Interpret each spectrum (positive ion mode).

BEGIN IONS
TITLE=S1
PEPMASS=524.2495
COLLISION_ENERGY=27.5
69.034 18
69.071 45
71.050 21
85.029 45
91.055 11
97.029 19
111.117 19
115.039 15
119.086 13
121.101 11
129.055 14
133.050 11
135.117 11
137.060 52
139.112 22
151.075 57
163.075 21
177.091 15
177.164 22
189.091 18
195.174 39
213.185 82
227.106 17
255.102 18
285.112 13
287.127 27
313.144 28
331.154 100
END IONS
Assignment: [M+NH4]+ of C26H34O10; a weak lead is Icariside E4, COc1cc(C2Oc3c(OC)cc(CCCO)cc3C2CO)ccc1OC1OC(C)C(O)C(O)C1O or something close to it. Class: 2-arylbenzofuran flavonoids. (p = 0.60).
Peaks:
  69.034 C4H5O+
  69.071 C5H9+
  71.050 C4H7O+
  85.029 C4H5O2+
  91.055 C7H7+
  97.029 C5H5O2+
  111.117 C8H15+
  115.039 C5H7O3+
  119.086 C9H11+
  121.101 C9H13+
  129.055 C6H9O3+
  133.050 C5H9O4+
  135.117 C10H15+
  137.060 C8H9O2+
  139.112 C9H15O+
  151.075 C9H11O2+
  163.075 C10H11O2+
  177.091 C11H13O2+
  177.164 C13H21+
  189.091 C12H13O2+
  195.174 C13H23O+
  213.185 C13H25O2+
  227.106 C15H15O2+
  255.102 C16H15O3+
  285.112 C17H17O4+
  287.127 C17H19O4+
  313.144 C19H21O4+
  331.154 C19H23O5+
Candidates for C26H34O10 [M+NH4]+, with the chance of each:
  Icariside E4, COc1cc(C2Oc3c(OC)cc(CCCO)cc3C2CO)ccc1OC1OC(C)C(O)C(O)C1O 0.35
  Dihydrodehydrodiconiferyl alcohol 9-O-, COc1cc(C2Oc3c(OC)cc(CCCO)cc3C2COC2OC(C)C(O)C(O)C2O)ccc1O 0.04
  something else 0.61

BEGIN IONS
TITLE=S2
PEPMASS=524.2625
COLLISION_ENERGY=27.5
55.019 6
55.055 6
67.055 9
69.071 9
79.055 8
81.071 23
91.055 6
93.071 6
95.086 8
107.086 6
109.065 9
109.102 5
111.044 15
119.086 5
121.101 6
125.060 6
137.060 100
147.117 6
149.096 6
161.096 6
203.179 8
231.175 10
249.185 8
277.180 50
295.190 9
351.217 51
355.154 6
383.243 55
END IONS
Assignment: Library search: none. Formula candidates: C23H43NO10P+ (score 0.20, explains 80%); C28H39NNaO7+ (score 0.12, explains 77%). By mass alone: 149.096 C10H13O+, 147.117 C11H15+, 125.060 C7H9O2+, 121.101 C9H13+, 119.086 C9H11+, 111.044 C6H7O2+, 109.102 C8H13+, 109.065 C7H9O+, 107.086 C8H11+, 95.086 C7H11+, 91.055 C7H7+.

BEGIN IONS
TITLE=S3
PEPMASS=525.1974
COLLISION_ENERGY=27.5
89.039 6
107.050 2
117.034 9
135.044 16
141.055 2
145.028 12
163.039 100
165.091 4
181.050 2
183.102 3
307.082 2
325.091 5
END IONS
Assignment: [M+H]+ of C25H32O12; a weak lead is CC1CC2OC(=O)C(COC3OC(COC(=O)C=Cc4ccc(O)c(O)c4)C(O)C(O)C3O)C2C1CO or something close to it. (p = 0.51).
Peaks:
  89.039 C7H5+
  117.034 C8H5O+
  135.044 C8H7O2+
  145.028 C9H5O2+
  163.039 C9H7O3+

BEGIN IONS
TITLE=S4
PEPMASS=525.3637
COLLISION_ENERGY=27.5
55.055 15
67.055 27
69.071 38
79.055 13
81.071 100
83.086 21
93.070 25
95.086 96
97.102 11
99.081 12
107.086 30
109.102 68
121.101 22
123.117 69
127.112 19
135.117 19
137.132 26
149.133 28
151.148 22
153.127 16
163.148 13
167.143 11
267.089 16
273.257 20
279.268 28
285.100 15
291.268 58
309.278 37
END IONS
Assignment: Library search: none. No confident formula. By mass alone: 167.143 C11H19O+, 163.148 C12H19+, 153.127 C10H17O+, 151.148 C11H19+, 149.133 C11H17+, 137.132 C10H17+, 135.117 C10H15+, 127.112 C8H15O+, 123.117 C9H15+, 121.101 C9H13+, 109.102 C8H13+, 107.086 C8H11+, 99.081 C6H11O+, 95.086 C7H11+, 93.070 C7H9+, 83.086 C6H11+, 81.071 C6H9+.

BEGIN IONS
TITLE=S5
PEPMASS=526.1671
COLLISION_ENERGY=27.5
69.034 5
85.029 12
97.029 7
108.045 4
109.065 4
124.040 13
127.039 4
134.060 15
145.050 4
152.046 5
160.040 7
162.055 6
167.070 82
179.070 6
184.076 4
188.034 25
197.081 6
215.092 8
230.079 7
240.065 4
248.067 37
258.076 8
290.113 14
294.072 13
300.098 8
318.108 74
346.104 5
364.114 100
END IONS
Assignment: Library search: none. Formula candidates: C22H28N3O12+ (score 0.47, explains 93%). Neutral losses: C6H10O5 to 364.114. By mass alone: 124.040 C6H6NO2+, 97.029 C5H5O2+.

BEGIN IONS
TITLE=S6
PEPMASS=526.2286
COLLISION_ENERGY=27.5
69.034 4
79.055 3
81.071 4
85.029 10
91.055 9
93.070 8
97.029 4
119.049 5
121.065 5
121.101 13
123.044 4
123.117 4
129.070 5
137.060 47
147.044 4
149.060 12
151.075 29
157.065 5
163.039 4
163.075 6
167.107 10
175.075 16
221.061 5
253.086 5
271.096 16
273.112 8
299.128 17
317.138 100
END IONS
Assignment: [M+NH4]+ of C25H32O11; a weak lead is 4,7'-Epoxy-3'-methoxy-4',5,9,9'-lignanetetrol 9'-glucoside, COc1cc(C2Oc3c(O)cc(CCCO)cc3C2COC2OC(CO)C(O)C(O)C2O)ccc1O or something close to it. Class: 2-arylbenzofuran flavonoids. (p = 0.52).
Peaks:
  85.029 C4H5O2+
  91.055 C7H7+
  93.070 C7H9+
  119.049 C8H7O+
  121.065 C8H9O+
  121.101 C9H13+
  123.044 C7H7O2+
  129.070 C10H9+
  137.060 C8H9O2+
  147.044 C9H7O2+
  149.060 C9H9O2+
  151.075 C9H11O2+
  157.065 C11H9O+
  163.075 C10H11O2+
  167.107 C10H15O2+
  175.075 C11H11O2+
  221.061 C15H9O2+
  253.086 C16H13O3+
  271.096 C16H15O4+
  273.112 C16H17O4+
  299.128 C18H19O4+
  317.138 C18H21O5+

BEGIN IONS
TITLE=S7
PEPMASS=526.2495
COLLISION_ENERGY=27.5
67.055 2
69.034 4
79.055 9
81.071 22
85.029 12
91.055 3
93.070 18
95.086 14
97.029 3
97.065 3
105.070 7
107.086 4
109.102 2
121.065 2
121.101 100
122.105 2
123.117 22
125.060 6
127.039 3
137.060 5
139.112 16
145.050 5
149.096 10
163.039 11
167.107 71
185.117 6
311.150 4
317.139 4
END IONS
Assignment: [M+NH4]+ of C22H36O13; a weak lead is CC(=CCOC1OC(CO)C(O)C(O)C1O)CCC=C(C)C(=O)OC1OC(CO)C(O)C(O)C1O or something close to it. (p = 0.51).
Peaks:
  69.034 C4H5O+
  79.055 C6H7+
  81.071 C6H9+
  85.029 C4H5O2+
  93.070 C7H9+
  95.086 C7H11+
  105.070 C8H9+
  107.086 C8H11+
  121.101 C9H13+
  123.117 C9H15+
  125.060 C7H9O2+
  137.060 C8H9O2+
  139.112 C9H15O+
  145.050 C6H9O4+
  149.096 C10H13O+
  163.039 C9H7O3+
  167.107 C10H15O2+
  185.117 C10H17O3+
Candidates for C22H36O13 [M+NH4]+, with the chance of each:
  CC(=CCOC1OC(CO)C(O)C(O)C1O)CCC=C(C)C(=O)OC1OC(CO)C(O)C(O)C1O 0.20
  6-O-Oleuropeoylsucrose, CC(C)(O)C1CC=C(C(=O)OCC2OC(OC3(CO)OC(CO)C(O)C3O)C(O)C(O)C2O)CC1 0.03
  something else 0.77

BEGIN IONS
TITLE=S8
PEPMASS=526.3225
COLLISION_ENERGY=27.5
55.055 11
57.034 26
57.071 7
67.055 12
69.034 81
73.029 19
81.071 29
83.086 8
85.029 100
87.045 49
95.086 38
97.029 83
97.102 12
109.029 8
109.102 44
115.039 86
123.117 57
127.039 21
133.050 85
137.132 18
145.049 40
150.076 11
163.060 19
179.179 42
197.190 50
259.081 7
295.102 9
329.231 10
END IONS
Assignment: [M+NH4]+ of C24H44O11; a weak lead is CC(O)CCC1C(C)CC(OC2OC(COC3OCC(O)(CO)C3O)C(O)C(O)C2O)CC1(C)C or something close to it. (p = 0.51).
Peaks:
  55.055 C4H7+
  57.034 C3H5O+
  57.071 C4H9+
  67.055 C5H7+
  69.034 C4H5O+
  73.029 C3H5O2+
  81.071 C6H9+
  83.086 C6H11+
  85.029 C4H5O2+
  87.045 C4H7O2+
  95.086 C7H11+
  97.029 C5H5O2+
  97.102 C7H13+
  109.029 C6H5O2+
  109.102 C8H13+
  115.039 C5H7O3+
  123.117 C9H15+
  127.039 C6H7O3+
  133.050 C5H9O4+
  137.132 C10H17+
  145.049 C6H9O4+
  150.076 C5H12NO4+
  163.060 C6H11O5+
  179.179 C13H23+
  197.190 C13H25O+
  259.081 C11H15O7+

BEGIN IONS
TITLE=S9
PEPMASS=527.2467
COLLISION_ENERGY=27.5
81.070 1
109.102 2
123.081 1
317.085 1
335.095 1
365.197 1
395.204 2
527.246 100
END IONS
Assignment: Likely formula C24H40O11 ([M+Na]+, ion C24H40NaO11+). (p = 0.73).
Peaks:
  81.070 C6H9+
  109.102 C8H13+
  123.081 C8H11O+
  317.085 C11H18NaO9+
  335.095 C11H20NaO10+
  365.197 C20H29O6+
  395.204 C19H32NaO7+
  527.246 precursor
Candidates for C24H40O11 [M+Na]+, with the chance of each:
  CC1=CC(=O)CC(C)(C)C1CCC(C)OC1OC(COC2OCC(O)C(O)C2O)C(O)C(O)C1O 0.27
  Blumenol C O-[apiosyl-(1->6)-glucoside], CC1=CC(=O)CC(C)(C)C1CCC(C)OC1OC(COC2OCC(O)(CO)C2O)C(O)C(O)C1O 0.09
  CC(=O)CCC1=C(C)CC(OC2OC(COC3OCC(O)(CO)C3O)C(O)C(O)C2O)CC1(C)C 0.05
  CC1=CC(=O)CC(C)(C)C1CCC(C)OC1OC(CO)C(O)C(O)C1OC1OCC(O)(CO)C1O 0.05
  CC(=O)CCC1=C(C)CC(OC2OC(COC3OCC(O)C(O)C3O)C(O)C(O)C2O)CC1(C)C 0.04
  something else 0.50

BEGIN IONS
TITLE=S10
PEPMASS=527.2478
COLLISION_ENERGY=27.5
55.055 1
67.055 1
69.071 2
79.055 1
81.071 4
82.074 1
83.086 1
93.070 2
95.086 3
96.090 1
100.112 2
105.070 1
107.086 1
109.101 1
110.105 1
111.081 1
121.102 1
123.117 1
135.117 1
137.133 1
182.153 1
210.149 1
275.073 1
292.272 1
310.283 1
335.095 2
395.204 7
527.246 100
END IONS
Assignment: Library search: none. No confident formula. By mass alone: 137.133 C10H17+, 135.117 C10H15+, 123.117 C9H15+, 121.102 C9H13+, 111.081 C7H11O+, 109.101 C8H13+, 107.086 C8H11+, 105.070 C8H9+, 100.112 C6H14N+, 95.086 C7H11+, 93.070 C7H9+, 83.086 C6H11+.

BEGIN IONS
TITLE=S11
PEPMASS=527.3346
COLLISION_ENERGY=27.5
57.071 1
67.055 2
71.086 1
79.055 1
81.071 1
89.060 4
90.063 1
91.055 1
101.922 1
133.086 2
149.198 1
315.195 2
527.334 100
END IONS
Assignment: Best ion formula, uncertain: C30H48NaO6+. (p = 0.82).
Peaks:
  57.071 C4H9+
  67.055 C5H7+
  71.086 C5H11+
  79.055 C6H7+
  81.071 C6H9+
  91.055 C7H7+
  527.334 precursor

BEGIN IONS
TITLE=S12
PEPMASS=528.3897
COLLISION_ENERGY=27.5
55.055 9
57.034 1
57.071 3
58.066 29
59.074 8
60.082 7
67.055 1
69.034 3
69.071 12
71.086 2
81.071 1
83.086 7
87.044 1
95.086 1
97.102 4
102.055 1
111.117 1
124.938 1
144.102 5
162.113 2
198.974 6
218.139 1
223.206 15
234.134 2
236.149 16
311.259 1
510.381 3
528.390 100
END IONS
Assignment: Best ion formula, uncertain: C29H54NO7+. (p = 0.63).
Peaks:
  55.055 C4H7+
  57.034 C3H5O+
  57.071 C4H9+
  58.066 C3H8N+
  60.082 C3H10N+
  69.034 C4H5O+
  69.071 C5H9+
  71.086 C5H11+
  81.071 C6H9+
  83.086 C6H11+
  87.044 C4H7O2+
  97.102 C7H13+
  111.117 C8H15+
  144.102 C7H14NO2+
  162.113 C7H16NO3+
  218.139 C10H20NO4+
  223.206 C15H27O+
  234.134 C10H20NO5+
  236.149 C10H22NO5+
  510.381 C29H52NO6+ loss of H2O
  528.390 precursor
Candidates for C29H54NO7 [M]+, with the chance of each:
  CCCCCCCCCCCC=C(C)C(=O)C(C)(C)C(=O)OCC(O)COCCC(C(=O)O)[N+](C)(C)C 0.14
  something else 0.86

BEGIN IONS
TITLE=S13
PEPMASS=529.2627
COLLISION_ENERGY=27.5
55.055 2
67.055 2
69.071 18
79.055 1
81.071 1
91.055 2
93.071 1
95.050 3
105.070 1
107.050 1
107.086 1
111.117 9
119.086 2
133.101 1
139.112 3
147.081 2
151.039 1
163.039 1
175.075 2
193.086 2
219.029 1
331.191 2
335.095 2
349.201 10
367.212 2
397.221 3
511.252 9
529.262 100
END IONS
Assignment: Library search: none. No confident formula. Neutral losses: C5H8O4 to 397.221. By mass alone: 139.112 C9H15O+, 133.101 C10H13+, 119.086 C9H11+, 111.117 C8H15+, 107.086 C8H11+, 107.050 C7H7O+, 105.070 C8H9+, 95.050 C6H7O+, 93.071 C7H9+, 91.055 C7H7+.

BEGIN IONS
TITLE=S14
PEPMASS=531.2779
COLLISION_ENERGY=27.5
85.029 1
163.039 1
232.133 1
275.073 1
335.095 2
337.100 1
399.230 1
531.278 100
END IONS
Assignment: Likely formula C24H44O11 ([M+Na]+, ion C24H44NaO11+). (p = 0.77).
Peaks:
  85.029 C4H5O2+
  163.039 C9H7O3+
  275.073 C9H16NaO8+
  335.095 C11H20NaO10+
  531.278 precursor

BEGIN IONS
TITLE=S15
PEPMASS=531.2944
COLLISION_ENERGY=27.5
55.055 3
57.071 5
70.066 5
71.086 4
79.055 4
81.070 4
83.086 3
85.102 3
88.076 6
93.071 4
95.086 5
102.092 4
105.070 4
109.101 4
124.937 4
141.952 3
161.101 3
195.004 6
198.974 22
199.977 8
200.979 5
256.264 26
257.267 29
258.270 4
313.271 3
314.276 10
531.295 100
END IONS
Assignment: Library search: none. No confident formula. By mass alone: 109.101 C8H13+, 105.070 C8H9+, 102.092 C5H12NO+, 95.086 C7H11+, 93.071 C7H9+, 88.076 C4H10NO+, 83.086 C6H11+, 81.070 C6H9+, 79.055 C6H7+.
